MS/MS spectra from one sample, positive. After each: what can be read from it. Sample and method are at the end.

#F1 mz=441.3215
strong (>30%): 109.0649 [C7H9O+] 125.0625 135.0471 153.0560 181.0516
medium (5-30%): 77.0378 [C6H5+] 95.0870 109.0287 [C6H5O2+] 137.0585 [C8H9O2+] 147.1165 [C11H15+] 174.0294 183.0623 199.0623 209.1103
Result: Best ion formula, uncertain: C26H41N4O2+. This scan alone may not settle the call. Estimated probability 0.80. Retention 533 s.

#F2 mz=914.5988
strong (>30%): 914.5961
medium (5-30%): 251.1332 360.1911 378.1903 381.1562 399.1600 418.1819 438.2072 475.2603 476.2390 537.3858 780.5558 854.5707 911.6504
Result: Mass differences fit C2H4O2 to 854.5707. Formula: undetermined. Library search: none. Retention 656 s.

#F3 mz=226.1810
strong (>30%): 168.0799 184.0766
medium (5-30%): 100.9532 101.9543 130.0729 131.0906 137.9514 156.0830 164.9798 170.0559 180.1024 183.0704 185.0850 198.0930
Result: Formula: undetermined. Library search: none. Retention 295 s.

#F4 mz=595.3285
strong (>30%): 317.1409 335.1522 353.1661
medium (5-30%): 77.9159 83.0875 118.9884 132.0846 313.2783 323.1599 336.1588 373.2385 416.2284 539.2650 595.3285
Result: Mass differences fit C4H8 to 539.2650. Formula: undetermined. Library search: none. Retention 391 s.

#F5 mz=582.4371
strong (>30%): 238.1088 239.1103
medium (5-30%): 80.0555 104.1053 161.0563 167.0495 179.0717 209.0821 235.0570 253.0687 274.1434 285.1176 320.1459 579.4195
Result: Small ions: 104.1053 C5H14NO+. Formula: undetermined. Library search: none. Retention 572 s.

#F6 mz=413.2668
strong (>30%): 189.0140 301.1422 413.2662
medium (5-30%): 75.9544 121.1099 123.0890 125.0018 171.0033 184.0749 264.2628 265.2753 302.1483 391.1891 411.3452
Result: Tentatively Diisooctyl phthalate, CC(C)CCCCCOC(=O)c1ccccc1C(=O)OCCCCCC(C)C or a related isomer (C24H38O4, [M+Na]+). Retention 585 s.

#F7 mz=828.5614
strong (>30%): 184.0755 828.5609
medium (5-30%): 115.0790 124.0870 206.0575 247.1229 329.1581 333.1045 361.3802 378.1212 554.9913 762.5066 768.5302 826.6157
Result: Formula: undetermined. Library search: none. Retention 638 s.

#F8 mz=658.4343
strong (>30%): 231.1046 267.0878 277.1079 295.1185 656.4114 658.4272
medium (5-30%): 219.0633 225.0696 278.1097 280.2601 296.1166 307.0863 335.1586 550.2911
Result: Formula: undetermined. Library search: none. Retention 562 s.

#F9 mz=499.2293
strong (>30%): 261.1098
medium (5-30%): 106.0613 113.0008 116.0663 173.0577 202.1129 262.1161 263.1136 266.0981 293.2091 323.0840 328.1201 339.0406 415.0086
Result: Best ion formula, uncertain: C26H36NaO8+. Estimated probability 0.63. Retention 287 s.

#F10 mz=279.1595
strong (>30%): 149.0227 [C8H5O3+]
medium (5-30%): 91.0548 [C7H7+] 117.0729 121.0293 [C7H5O2+] 122.0502 129.0704 [C10H9+] 150.0255 177.0739 178.0779 191.0858 [C15H11+ (loss of CH12O4)] 218.1081 233.1395 238.1407 240.1326
Result: Ion C16H23O4+, likely [M+H]+ of C16H22O4; structure open. Estimated probability 0.88. Retention 586 s.
Possible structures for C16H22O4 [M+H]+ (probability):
  Dibutyl phthalate, CCCCOC(=O)c1ccccc1C(=O)OCCCC, p=0.10
  2-[(4S)-2-methylheptan-4-yl]oxycarbonylbenzoic acid, CCCC(CC(C)C)OC(=O)c1ccccc1C(=O)O, p=0.04
  Diisobutyl phthalate, CC(C)COC(=O)c1ccccc1C(=O)OCC(C)C, p=0.03
  Octyl hydrogen phthalate, CCCCCCCCOC(=O)c1ccccc1C(=O)O, p=0.03
  other, p=0.80

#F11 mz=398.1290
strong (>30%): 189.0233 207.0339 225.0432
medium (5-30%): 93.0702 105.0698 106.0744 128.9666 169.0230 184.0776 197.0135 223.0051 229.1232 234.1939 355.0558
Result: Small ions: 169.0230 C6H5N2O4+, 105.0698 C8H9+, 93.0702 C7H9+. Formula: undetermined. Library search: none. Retention 263 s.

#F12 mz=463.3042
strong (>30%): 351.1781 [C18H24N4NaO2+] 463.3041 [precursor]
medium (5-30%): 105.0770 111.0735 121.1028 165.0871 [C8H14NaO2+] 181.0480 [C8H6N4Na+] 184.0730 [C10H11NNaO+] 239.0540 283.2507 333.1683 [C18H22N4NaO+] 352.1814 376.2027 415.2318
Result: Best ion formula, uncertain: C26H40N4NaO2+. Another ion of the same compound would help confirm this. Estimated probability 0.71. Retention 535 s.

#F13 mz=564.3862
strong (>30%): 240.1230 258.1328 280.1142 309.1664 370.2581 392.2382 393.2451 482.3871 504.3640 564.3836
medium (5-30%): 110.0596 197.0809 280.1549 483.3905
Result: Mass differences fit C2H4O2 to 504.3640. Formula: undetermined. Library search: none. Retention 564 s.

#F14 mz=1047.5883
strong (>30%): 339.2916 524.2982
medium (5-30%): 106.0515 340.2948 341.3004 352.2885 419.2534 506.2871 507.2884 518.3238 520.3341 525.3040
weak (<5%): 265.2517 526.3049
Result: Ion formula C48H93N2O18P2+; adduct and structure open. Another ion of the same compound would help confirm this. Some main peaks are unassigned, so the spectrum may be mixed. Retention 406 s.

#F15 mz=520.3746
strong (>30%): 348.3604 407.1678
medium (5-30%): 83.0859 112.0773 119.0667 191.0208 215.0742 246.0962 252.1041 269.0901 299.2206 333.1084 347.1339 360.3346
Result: Small ions: 83.0859 C6H11+. Formula: undetermined. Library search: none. Retention 505 s.

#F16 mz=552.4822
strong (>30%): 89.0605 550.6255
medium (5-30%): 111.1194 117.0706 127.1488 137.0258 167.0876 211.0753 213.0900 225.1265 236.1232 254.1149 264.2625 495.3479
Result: Small ions: 127.1488 C9H19+, 117.0706 C9H9+, 89.0605 C4H9O2+. Commonly read as 89.0605 (polyethylene glycol unit), though other structures fit. Formula: undetermined. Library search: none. Retention 604 s.

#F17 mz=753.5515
strong (>30%): 164.0093 [C4H7NO4P+] 184.0744 [C12H10NO+] 307.0854
medium (5-30%): 85.1001 [C6H13+] 116.0707 [C5H10NO2+] 176.9868 221.0841 256.1316 261.0759 262.0895 306.1406 381.1551 483.3531 [C23H52N2O6P+] 612.5706 [C41H74NO2+]
Result: Tentatively the lipid SM 37:5;O3 (C42H77N2O7P, [M+H]+). Estimated probability 0.58. Retention 714 s.

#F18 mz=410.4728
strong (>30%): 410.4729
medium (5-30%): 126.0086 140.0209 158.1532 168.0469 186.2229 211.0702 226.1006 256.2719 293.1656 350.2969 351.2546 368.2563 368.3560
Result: Best ion formula, uncertain: C28H60N+. This scan alone may not settle the call. Some main peaks are unassigned, so the spectrum may be mixed. Retention 670 s.

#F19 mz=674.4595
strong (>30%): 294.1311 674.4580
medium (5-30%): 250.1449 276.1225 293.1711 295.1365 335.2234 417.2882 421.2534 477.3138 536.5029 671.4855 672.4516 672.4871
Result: Formula: undetermined. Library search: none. Retention 610 s.

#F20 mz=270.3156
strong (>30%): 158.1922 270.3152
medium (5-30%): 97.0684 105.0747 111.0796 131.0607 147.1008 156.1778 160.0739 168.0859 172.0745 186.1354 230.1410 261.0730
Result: Best ion formula, uncertain: C18H40N+. Some main peaks are unassigned, so the spectrum may be mixed. Retention 392 s.

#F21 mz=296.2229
strong (>30%): 107.0502 [C7H7O+]
medium (5-30%): 83.0495 [C5H7O+] 95.0850 [C7H11+] 106.9743 121.0705 145.0493 149.0589 [C9H9O2+] 163.1084 184.0802 187.0970 203.1487 219.1745 [C15H23O+ (loss of C2H7NO2)] 227.0966 252.2750
Result: Best ion formula, uncertain: C17H30NO3+. Estimated probability 0.58. Retention 388 s.

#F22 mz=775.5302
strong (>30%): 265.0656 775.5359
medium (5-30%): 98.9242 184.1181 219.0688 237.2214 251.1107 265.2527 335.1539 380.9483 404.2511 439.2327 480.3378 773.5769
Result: Formula: undetermined. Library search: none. Retention 708 s.

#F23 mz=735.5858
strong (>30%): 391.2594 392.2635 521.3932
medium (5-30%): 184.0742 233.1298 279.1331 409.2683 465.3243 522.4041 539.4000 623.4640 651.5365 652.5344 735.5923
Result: Tentative formulas, best first: C43H79N2O7+ 0.11. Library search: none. Retention 711 s.

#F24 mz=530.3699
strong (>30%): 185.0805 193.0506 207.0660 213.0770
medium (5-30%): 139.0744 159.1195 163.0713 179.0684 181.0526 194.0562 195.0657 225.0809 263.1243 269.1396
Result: Formula: undetermined. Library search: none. Retention 550 s.

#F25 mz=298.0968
strong (>30%): 136.0623
medium (5-30%): 84.0781 84.9590 94.0644 [C6H8N+] 107.0501 [C7H7O+] 110.0744 112.0772 119.0374 124.8308 125.1064 [C7H13N2+] 131.9934 149.1272 164.0957 240.1267
Result: Best ion formula, uncertain: C11H16N5O3S+. Estimated probability 0.69. Retention 164 s.
Possible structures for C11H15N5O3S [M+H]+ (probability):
  5'-methylthioadenosine, CSCC1OC(n2cnc3c(N)ncnc32)C(O)C1O, p=0.10
  CC1(n2cnc3c(N)ncnc32)OC(CO)C(O)C1S, p=0.06
  CSC1C(O)C(CO)OC1n1cnc2c(N)ncnc21, p=0.06
  other, p=0.78

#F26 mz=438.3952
strong (>30%): 86.0969 [C5H12N+] 132.1029 [C6H14NO2+] 135.1158 [C10H15+]
medium (5-30%): 81.0725 93.0895 97.0687 97.1023 111.0841 121.1043 153.1265 [C10H17O+] 243.0343 265.2542 333.3300 436.3900
Result: Best ion formula, uncertain: C27H52NO3+. Estimated probability 0.69. Retention 600 s.
Possible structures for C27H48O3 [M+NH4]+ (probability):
  Cholestane-3,5,6-triol, CC(C)CCCC(C)C1CCC2C3CC(O)C4(O)CC(O)CCC4(C)C3CCC12C, p=0.18
  other, p=0.82

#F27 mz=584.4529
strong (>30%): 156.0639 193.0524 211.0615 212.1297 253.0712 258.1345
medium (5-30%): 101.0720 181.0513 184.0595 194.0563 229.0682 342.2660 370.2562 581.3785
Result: Small ions: 101.0720 C4H9N2O+. Formula: undetermined. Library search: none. Retention 602 s.

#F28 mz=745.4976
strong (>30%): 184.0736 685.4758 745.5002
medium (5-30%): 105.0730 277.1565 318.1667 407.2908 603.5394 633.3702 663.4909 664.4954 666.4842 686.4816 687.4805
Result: Mass differences fit C2H4O2 to 685.4758. Formula: undetermined. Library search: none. Retention 600 s.

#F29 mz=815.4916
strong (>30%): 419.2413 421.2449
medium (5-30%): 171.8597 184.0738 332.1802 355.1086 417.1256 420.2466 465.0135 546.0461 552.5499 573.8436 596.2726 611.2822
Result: Best ion formula, uncertain: C44H72NaO12+. Estimated probability 0.60. Retention 351 s.

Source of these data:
Source given for the study: Homo sapiens
Instrument: maXis
Preparation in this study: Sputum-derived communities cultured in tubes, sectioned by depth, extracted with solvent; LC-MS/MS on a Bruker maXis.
Run details: treatment: untreated; material: sputum culture section
Data set: 3D WinCF Tubes
MassIVE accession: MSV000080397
